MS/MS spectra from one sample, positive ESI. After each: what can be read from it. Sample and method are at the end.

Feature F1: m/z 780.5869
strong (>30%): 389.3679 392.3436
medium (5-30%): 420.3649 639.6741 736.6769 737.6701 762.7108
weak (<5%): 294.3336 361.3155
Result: Ion formula probably C45H83NO7P+. A better scan would help confirm this. (p = 0.70). RT = 60.7 min

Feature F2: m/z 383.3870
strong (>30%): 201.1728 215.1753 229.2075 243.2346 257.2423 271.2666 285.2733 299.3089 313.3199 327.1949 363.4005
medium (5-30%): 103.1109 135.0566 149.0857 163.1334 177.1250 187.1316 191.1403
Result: Ion formula probably C25H51O2+. A better scan would help confirm this. Much of the strong signal is not assigned to this ion. RT = 59.5 min

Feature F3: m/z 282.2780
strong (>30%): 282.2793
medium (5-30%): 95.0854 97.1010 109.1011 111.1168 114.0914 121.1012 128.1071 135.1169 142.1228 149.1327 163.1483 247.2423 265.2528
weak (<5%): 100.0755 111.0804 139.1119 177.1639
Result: Tentatively the lipid FA 18:1 amide (C18H35NO, [M+H]+). (p = 0.61). RT = 60.4 min.
Fragment ions: 95.0854 C7H11+ | 97.1010 C7H13+ | 100.0755 C5H10NO+ | 109.1011 C8H13+ | 111.0804 C7H11O+ | 111.1168 C8H15+ | 114.0914 C6H12NO+ | 121.1012 C9H13+ | 128.1071 C7H14NO+ | 135.1169 C10H15+ | 139.1119 C9H15O+ | 142.1228 C8H16NO+ | 149.1327 C11H17+ | 247.2423 C18H31+ (loss of H2O + NH3) | 265.2528 C18H33O+ (loss of NH3) | 282.2793 C18H36NO+ precursor

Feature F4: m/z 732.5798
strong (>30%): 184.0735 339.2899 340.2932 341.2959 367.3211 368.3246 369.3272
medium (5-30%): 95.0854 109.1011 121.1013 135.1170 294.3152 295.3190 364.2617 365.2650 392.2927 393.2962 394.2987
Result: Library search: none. Formula: undetermined. Fragments with one fitting formula: 135.1170 C10H15+, 121.1013 C9H13+, 109.1011 C8H13+, 95.0854 C7H11+. RT = 60.3 min

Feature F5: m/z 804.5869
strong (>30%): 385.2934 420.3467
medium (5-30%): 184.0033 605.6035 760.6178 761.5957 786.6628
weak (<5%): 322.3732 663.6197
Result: Ion formula C47H83NO7P+; adduct and structure open. Class: Glycerophospholipids. A better scan would help confirm this. (p = 0.98). RT = 60.3 min.
Fragment ions: 420.3467 C26H46NO3+ | 605.6035 C44H77+

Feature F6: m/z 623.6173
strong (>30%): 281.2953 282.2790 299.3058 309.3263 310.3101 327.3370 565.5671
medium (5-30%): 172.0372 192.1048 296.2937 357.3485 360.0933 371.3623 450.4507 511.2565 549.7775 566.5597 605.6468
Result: Ion formula probably C38H79N4O2+. A better scan would help confirm this. (p = 0.72). RT = 60.1 min.
Fragment ions: 281.2953 C18H37N2+ | 282.2790 C18H36NO+ | 299.3058 C18H39N2O+ | 309.3263 C20H41N2+ | 310.3101 C20H40NO+ | 327.3370 C20H43N2O+ | 357.3485 C21H45N2O2+ | 371.3623 C22H47N2O2+ | 565.5671 C36H73N2O2+ (loss of C2H6N2) | 566.5597 C35H72N3O2+ (loss of C3H7N)
Structure candidates for C38H78N4O2 [M+H]+, most likely first: CCCCCCCCCCCCCCCC(=O)NCCNCCNCCNC(=O)CCCCCCCCCCCCCCC (0.27) | none of these (0.73)

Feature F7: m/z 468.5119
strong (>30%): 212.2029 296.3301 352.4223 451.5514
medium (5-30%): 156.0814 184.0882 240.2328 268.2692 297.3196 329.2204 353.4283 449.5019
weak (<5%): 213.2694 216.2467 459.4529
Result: Ion formula probably C31H66NO+. RT = 60.7 min

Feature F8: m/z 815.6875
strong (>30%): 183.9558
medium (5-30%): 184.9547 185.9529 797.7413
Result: Ion formula probably C47H94N2O6P+. What was isolated is the M+2 isotope of that ion. RT = 60.6 min

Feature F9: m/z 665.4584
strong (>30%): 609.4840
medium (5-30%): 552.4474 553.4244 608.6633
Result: Ion formula probably C42H64O4P+. What was isolated is the M+2 isotope of that ion. RT = 59.7 min

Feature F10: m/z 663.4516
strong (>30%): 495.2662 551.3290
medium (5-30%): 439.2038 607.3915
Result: [M+H]+ of C42H63O4P; probably Tris(2,4-di-tert-butylphenyl)phosphate, CC(C)(C)c1ccc(OP(=O)(Oc2ccc(C(C)(C)C)cc2C(C)(C)C)Oc2ccc(C(C)(C)C)cc2C(C)(C)C)c(C(C)(C)C)c1 or a near isomer. Class: Organic phosphoric acids and derivatives. (p = 0.75). RT = 59.6 min.
Fragment ions: 439.2038 C26H32O4P+ | 495.2662 C30H40O4P+ | 551.3290 C34H48O4P+ | 607.3915 C38H56O4P+ (loss of C4H8)
Structure candidates for C42H63O4P [M+H]+, most likely first: Tris(2,4-di-tert-butylphenyl)phosphate, CC(C)(C)c1ccc(OP(=O)(Oc2ccc(C(C)(C)C)cc2C(C)(C)C)Oc2ccc(C(C)(C)C)cc2C(C)(C)C)c(C(C)(C)C)c1 (0.40) | tris(3,5-ditert-butylphenyl) phosphate, CC(C)(C)c1cc(OP(=O)(Oc2cc(C(C)(C)C)cc(C(C)(C)C)c2)Oc2cc(C(C)(C)C)cc(C(C)(C)C)c2)cc(C(C)(C)C)c1 (0.04) | none of these (0.56)

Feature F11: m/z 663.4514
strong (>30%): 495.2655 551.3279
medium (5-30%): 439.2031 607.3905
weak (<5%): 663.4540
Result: [M+H]+ of C42H63O4P; probably Tris(2,4-di-tert-butylphenyl)phosphate, CC(C)(C)c1ccc(OP(=O)(Oc2ccc(C(C)(C)C)cc2C(C)(C)C)Oc2ccc(C(C)(C)C)cc2C(C)(C)C)c(C(C)(C)C)c1 or a near isomer. (p = 0.75). RT = 60.7 min.
Fragment ions: 439.2031 C26H32O4P+ | 495.2655 C30H40O4P+ | 551.3279 C34H48O4P+ | 607.3905 C38H56O4P+ (loss of C4H8) | 663.4540 C42H64O4P+ precursor
Structure candidates for C42H63O4P [M+H]+, most likely first: Tris(2,4-di-tert-butylphenyl)phosphate, CC(C)(C)c1ccc(OP(=O)(Oc2ccc(C(C)(C)C)cc2C(C)(C)C)Oc2ccc(C(C)(C)C)cc2C(C)(C)C)c(C(C)(C)C)c1 (0.40) | tris(3,5-ditert-butylphenyl) phosphate, CC(C)(C)c1cc(OP(=O)(Oc2cc(C(C)(C)C)cc(C(C)(C)C)c2)Oc2cc(C(C)(C)C)cc(C(C)(C)C)c2)cc(C(C)(C)C)c1 (0.04) | none of these (0.56)

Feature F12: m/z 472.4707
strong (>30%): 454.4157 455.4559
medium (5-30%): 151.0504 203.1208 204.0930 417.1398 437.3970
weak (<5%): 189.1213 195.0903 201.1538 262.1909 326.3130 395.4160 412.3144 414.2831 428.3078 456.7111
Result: Ion formula probably C29H62NO3+. A better scan would help confirm this. Much of the strong signal is not assigned to this ion. RT = 59.6 min

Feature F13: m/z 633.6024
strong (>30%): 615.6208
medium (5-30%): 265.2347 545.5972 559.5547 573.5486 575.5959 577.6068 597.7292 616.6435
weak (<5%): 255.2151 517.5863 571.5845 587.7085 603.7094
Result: Reads as inorganic or metal-containing ion. (p = 0.65). RT = 60.0 min

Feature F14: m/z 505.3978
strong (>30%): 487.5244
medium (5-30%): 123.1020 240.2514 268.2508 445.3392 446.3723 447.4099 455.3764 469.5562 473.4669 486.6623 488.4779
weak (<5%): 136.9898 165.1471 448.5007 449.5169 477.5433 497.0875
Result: Ion formula probably C30H53N2O4+. A better scan would help confirm this. RT = 60.1 min

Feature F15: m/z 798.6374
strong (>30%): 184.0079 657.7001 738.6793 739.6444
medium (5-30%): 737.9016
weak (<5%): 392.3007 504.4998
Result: Ion formula probably C46H89NO7P+. A better scan would help confirm this. Much of the strong signal is not assigned to this ion. RT = 60.5 min

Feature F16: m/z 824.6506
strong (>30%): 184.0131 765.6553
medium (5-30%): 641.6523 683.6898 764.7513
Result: Ion formula C48H91NO7P+; adduct and structure open. Class: Glycerophospholipids. A better scan would help confirm this. (p = 0.91). RT = 60.5 min.
Fragment ions: 765.6553 C47H90O5P+ (loss of CHNO2)

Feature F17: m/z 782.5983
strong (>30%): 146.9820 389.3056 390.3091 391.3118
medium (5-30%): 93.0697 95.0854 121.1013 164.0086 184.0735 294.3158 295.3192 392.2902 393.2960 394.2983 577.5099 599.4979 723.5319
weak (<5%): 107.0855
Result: Ion formula probably C45H85NO7P+. A better scan would help confirm this. RT = 60.0 min

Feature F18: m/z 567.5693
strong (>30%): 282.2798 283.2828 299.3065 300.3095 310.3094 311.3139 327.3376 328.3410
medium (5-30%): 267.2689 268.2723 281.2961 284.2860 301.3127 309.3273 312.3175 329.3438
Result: Ion formula C36H73N2O2+; adduct and structure open. What was isolated is the M+2 isotope of that ion. RT = 60.2 min

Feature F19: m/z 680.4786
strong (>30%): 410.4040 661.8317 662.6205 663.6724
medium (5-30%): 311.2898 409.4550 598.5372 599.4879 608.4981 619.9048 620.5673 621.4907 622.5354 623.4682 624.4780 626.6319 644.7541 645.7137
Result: Ion formula probably C42H67NO4P+. Another ion of the same compound would help confirm this. RT = 59.7 min

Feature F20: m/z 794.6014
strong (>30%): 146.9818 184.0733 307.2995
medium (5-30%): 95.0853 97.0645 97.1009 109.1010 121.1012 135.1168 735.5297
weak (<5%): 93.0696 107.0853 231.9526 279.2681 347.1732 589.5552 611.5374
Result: Tentatively the lipid PC O-36:2 (C44H86NO7P, [M+Na]+). (p = 0.64). RT = 60.6 min.
Fragment ions: 93.0696 C7H9+ | 95.0853 C7H11+ | 97.0645 C6H9O+ | 97.1009 C7H13+ | 107.0853 C8H11+ | 109.1010 C8H13+ | 121.1012 C9H13+ | 135.1168 C10H15+ | 146.9818 C2H5NaO4P+ | 279.2681 C19H35O+ | 307.2995 C21H39O+ | 735.5297 C41H77NaO7P+ (loss of C3H9N)

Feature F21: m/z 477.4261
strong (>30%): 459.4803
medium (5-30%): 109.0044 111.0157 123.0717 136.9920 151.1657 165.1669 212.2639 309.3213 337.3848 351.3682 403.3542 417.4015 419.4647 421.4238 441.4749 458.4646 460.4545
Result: Ion formula probably C29H58NaO3+. Another ion of the same compound would help confirm this. RT = 59.6 min

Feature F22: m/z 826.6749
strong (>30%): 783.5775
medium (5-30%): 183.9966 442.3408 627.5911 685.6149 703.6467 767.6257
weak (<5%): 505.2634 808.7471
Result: Ion formula probably C48H92NO9+. A better scan would help confirm this. Much of the strong signal is not assigned to this ion. RT = 60.4 min

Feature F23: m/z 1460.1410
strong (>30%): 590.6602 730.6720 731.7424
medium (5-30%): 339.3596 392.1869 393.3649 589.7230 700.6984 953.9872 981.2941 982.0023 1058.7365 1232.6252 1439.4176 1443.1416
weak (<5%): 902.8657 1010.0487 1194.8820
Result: Ion formula probably C82H161N2O14P2+. Another ion of the same compound would help confirm this. Much of the strong signal is not assigned to this ion. RT = 60.4 min

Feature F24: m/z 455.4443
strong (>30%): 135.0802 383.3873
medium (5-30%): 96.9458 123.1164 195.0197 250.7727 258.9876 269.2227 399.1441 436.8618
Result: Ion formula probably C29H59O3+. RT = 59.5 min

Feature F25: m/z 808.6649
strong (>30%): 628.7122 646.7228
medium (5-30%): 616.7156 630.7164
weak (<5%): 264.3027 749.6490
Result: Ion formula probably C48H90NO8+. Much of the strong signal is not assigned to this ion. RT = 60.4 min

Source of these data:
Organism: Homo sapiens
Instrument: LTQ Orbitrap Velos
Preparation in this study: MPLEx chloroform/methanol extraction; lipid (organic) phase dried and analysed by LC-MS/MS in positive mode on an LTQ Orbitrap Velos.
This injection: method: lipidomics, positive mode; treatment: MERS-CoV expressing RFP infection; material: Calu-3 2B4 cells; time: 18 hours
Dataset: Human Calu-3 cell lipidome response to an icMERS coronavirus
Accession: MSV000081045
